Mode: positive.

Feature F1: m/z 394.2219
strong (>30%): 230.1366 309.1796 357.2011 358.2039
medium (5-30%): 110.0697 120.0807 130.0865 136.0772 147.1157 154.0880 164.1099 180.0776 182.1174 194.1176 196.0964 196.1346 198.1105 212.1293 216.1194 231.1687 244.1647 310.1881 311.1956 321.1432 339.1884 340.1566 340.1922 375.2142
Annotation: Mass differences fit 2 H2O to 358.2039. Low-mass fragments fit 120.0807 C8H10N+. Elutes at 2.1 min.

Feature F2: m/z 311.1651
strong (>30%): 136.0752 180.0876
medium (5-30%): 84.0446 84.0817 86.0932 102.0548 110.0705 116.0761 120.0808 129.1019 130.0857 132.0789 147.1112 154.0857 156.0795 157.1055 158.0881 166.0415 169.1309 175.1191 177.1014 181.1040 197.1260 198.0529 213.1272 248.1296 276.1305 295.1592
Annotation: Low-mass fragments fit 120.0808 C8H10N+, 102.0548 C4H8NO2+, 84.0817 C5H10N+, 84.0446 C4H6NO+. Elutes at 2.3 min.

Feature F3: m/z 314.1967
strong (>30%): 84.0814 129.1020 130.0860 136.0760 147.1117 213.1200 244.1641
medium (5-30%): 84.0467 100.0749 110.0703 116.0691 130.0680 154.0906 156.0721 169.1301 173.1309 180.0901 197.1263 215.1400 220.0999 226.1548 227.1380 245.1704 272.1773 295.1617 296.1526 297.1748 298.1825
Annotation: Low-mass fragments fit 136.0760 C8H10NO+, 84.0814 C5H10N+. Elutes at 2.4 min.

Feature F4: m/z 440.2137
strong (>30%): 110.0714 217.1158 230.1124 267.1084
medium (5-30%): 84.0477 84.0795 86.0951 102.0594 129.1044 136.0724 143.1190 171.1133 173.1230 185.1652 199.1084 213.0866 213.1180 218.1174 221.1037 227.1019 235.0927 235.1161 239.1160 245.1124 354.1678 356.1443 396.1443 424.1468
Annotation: Low-mass fragments fit 143.1190 C7H15N2O+. Elutes at 2.4 min.

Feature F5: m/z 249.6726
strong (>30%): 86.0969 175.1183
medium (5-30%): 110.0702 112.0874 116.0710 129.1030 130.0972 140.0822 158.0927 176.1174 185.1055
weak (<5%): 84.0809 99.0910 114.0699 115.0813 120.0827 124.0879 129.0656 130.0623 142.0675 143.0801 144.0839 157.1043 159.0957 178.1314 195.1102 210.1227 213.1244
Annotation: No confident match or formula. Elutes at 2.6 min.

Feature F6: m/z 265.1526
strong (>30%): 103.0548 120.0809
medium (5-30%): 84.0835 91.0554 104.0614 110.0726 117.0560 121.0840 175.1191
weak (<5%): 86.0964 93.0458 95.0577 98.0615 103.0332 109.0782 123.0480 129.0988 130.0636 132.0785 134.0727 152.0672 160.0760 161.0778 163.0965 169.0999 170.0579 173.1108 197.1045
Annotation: C14H21N2O3+; most likely C14H20N2O3 as [M+H]+. No structure assigned. This scan alone may not settle the call. Confidence 0.75. Elutes at 2.7 min.
Assigned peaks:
103.0548 C8H7+
120.0809 C8H10N+

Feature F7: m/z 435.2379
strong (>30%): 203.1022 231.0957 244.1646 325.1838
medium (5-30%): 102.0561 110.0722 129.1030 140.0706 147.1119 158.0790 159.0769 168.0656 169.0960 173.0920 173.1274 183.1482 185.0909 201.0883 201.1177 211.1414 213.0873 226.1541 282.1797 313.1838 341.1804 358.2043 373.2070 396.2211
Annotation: Reads as magnesium adduct ion (MgC15H38N3O8Na+). Confidence 0.59. Elutes at 2.7 min.

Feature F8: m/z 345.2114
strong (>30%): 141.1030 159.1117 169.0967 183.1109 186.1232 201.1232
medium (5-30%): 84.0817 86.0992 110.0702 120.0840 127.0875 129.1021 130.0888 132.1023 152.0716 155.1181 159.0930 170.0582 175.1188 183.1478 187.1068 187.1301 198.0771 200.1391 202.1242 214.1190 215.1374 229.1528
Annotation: Best ion formula, uncertain: C15H29N4O5+. Confidence 0.55. Elutes at 2.9 min.
Assigned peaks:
84.0817 C5H10N+
110.0702 C5H8N3+
127.0875 C6H11N2O+
129.1021 C6H13N2O+
132.1023 C6H14NO2+
141.1030 C7H13N2O+
152.0716 C8H10NO2+
155.1181 C8H15N2O+
169.0967 C8H13N2O2+
175.1188 C6H15N4O2+
186.1232 C8H16N3O2+
187.1068 C8H15N2O3+
198.0771 C9H12NO4+
200.1391 C9H18N3O2+
201.1232 C9H17N2O3+
214.1190 C9H16N3O3+
Ranked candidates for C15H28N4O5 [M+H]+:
Asn-Ile-Val, CCC(C)C(NC(=O)C(N)CC(N)=O)C(=O)NC(C(=O)O)C(C)C 0.08
Leu-Asn-Val, CC(C)CC(N)C(=O)NC(CC(N)=O)C(=O)NC(C(=O)O)C(C)C 0.07
CCC(C)C(NC(=O)C(CCCCNC=O)NC(=O)CN)C(=O)O (in silico) 0.04
other 0.81

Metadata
Species: Mus musculus
Mass spectrometer: maXis 4G
This injection: extract: methanol-water (7:3); material: caecum; treatment: glycocholic acid gavage
Data set: Bile acids gavage experiment
